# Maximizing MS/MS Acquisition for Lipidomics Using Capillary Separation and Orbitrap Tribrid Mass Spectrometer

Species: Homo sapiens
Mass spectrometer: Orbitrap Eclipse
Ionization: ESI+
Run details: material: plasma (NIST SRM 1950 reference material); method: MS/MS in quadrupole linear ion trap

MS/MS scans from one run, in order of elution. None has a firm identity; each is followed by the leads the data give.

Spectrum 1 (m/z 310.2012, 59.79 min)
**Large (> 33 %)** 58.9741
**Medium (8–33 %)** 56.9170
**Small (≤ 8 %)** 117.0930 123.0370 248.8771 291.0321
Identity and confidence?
Tentative composition C17H28NO4+. Much of the strong signal is not assigned to this ion.

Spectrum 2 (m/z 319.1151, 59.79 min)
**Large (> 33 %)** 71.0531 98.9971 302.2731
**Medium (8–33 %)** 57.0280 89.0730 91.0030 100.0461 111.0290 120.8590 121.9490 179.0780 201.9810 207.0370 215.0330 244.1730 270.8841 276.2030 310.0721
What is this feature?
Tentative composition C15H20NaO6+. Much of the strong signal is not assigned to this ion.

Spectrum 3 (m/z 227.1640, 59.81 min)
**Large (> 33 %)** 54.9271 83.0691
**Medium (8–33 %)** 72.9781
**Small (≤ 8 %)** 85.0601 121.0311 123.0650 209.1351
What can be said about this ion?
Composition C13H23O3+; not identified further. A better scan would help confirm this. Much of the strong signal is not assigned to this ion.

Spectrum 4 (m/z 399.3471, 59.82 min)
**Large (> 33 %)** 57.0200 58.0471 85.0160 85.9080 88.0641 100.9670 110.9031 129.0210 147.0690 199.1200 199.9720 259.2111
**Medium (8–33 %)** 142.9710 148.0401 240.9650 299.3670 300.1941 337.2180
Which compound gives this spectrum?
Tentative composition C24H47O4+. A better scan would help confirm this. Much of the strong signal is not assigned to this ion.

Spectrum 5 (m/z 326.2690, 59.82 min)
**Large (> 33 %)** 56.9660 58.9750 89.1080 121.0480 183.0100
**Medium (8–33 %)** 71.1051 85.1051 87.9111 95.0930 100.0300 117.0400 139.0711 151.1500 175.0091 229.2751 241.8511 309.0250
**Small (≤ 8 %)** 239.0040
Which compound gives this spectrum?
Tentative composition C19H36NO3+. Much of the strong signal is not assigned to this ion.

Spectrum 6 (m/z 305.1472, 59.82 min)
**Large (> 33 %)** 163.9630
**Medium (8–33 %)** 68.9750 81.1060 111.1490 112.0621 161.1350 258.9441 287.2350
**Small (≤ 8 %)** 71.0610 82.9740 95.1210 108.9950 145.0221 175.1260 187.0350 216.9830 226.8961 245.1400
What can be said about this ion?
Tentative composition C14H22N2NaO4+. A better scan would help confirm this. Much of the strong signal is not assigned to this ion.

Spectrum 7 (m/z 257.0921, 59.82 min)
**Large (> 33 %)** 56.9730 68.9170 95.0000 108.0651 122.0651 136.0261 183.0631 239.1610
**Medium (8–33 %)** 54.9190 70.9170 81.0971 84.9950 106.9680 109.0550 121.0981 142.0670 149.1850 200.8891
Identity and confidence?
Tentative composition C14H13N2O3+.

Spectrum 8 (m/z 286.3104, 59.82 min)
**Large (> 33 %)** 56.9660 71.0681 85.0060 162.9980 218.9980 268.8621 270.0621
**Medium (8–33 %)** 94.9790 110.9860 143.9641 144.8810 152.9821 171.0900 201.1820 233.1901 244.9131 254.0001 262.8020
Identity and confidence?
Tentative composition C18H40NO+. Much of the strong signal is not assigned to this ion.
